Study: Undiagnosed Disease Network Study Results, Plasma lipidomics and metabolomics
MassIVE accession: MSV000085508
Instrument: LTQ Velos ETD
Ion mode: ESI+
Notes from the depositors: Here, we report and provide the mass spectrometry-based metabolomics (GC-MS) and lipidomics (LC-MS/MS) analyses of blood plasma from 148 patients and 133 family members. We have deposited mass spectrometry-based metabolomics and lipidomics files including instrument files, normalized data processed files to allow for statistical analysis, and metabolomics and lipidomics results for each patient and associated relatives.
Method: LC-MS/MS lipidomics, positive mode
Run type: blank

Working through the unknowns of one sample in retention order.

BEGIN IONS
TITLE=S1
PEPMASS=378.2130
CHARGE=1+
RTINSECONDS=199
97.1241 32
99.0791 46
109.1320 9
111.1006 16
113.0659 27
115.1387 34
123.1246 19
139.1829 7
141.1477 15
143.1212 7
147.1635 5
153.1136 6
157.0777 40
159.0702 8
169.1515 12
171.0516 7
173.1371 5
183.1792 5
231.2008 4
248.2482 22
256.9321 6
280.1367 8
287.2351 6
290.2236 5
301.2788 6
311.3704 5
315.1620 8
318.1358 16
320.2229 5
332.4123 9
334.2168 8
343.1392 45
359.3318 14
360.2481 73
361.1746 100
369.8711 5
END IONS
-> Best ion formula, uncertain: C17H32NO8+. A better scan would help confirm this. Much of the strong signal is not assigned to this ion.

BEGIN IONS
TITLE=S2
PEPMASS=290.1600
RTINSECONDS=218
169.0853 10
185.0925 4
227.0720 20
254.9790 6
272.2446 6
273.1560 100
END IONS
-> The ion is C13H24NO6+. A better scan would help confirm this.

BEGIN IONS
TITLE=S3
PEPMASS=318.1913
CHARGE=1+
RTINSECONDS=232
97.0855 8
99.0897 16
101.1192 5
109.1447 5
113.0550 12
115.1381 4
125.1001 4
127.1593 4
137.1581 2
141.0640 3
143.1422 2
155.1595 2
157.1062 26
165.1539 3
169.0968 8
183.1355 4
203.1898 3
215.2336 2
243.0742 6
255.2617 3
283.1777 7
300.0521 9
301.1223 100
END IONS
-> The ion is C15H28NO6+. A better scan would help confirm this. Much of the strong signal is not assigned to this ion.

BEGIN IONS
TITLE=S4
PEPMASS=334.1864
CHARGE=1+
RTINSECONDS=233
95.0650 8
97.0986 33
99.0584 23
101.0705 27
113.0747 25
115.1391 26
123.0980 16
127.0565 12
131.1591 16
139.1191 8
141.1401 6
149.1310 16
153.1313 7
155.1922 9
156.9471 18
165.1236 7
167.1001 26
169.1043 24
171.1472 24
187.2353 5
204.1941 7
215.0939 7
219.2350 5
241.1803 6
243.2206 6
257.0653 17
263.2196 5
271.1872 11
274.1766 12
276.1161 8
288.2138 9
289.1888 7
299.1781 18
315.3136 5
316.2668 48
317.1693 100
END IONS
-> The ion is C15H28NO7+. A better scan would help confirm this. Much of the strong signal is not assigned to this ion.

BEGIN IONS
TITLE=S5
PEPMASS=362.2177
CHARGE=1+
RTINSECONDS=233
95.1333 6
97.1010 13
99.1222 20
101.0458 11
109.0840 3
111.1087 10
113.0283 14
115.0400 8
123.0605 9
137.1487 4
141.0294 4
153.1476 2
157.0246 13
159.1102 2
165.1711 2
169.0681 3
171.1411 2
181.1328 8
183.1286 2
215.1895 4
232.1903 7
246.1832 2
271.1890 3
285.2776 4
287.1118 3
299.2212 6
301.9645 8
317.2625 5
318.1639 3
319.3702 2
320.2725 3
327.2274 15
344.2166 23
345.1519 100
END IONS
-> The ion is C17H32NO7+. A better scan would help confirm this. Much of the strong signal is not assigned to this ion.

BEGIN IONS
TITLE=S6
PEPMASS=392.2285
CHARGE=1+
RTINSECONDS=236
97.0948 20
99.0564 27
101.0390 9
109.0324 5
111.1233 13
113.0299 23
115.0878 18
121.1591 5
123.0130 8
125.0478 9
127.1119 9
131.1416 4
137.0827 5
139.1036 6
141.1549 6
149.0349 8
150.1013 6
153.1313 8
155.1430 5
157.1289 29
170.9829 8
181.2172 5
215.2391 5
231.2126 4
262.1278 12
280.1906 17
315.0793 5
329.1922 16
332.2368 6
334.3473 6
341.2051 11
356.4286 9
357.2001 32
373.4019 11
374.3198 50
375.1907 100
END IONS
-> Best ion formula, uncertain: C18H34NO8+. A better scan would help confirm this. Much of the strong signal is not assigned to this ion.

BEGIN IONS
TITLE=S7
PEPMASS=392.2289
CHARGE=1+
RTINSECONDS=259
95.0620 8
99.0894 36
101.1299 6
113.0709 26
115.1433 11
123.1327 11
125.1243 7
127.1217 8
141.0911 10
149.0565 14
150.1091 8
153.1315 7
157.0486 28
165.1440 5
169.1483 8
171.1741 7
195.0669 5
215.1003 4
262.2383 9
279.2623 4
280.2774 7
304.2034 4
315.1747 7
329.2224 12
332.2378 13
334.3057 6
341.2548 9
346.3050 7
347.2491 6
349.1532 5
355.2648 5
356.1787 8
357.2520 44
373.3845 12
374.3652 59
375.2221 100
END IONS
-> By mass alone: 141.0911 C8H13O2+, 113.0709 C5H9N2O+.

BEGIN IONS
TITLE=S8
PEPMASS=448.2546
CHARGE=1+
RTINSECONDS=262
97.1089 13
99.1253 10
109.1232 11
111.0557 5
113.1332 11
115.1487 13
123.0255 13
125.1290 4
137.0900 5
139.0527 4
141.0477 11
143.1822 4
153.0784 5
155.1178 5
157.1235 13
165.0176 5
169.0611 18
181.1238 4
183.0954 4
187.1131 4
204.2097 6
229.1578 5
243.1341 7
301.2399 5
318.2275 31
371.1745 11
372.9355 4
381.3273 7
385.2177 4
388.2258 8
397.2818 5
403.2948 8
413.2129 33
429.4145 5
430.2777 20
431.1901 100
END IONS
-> By mass alone: 169.0611 C7H9N2O3+, 155.1178 C8H15N2O+, 115.1487 C8H19+, 113.1332 C8H17+, 111.0557 C5H7N2O+.
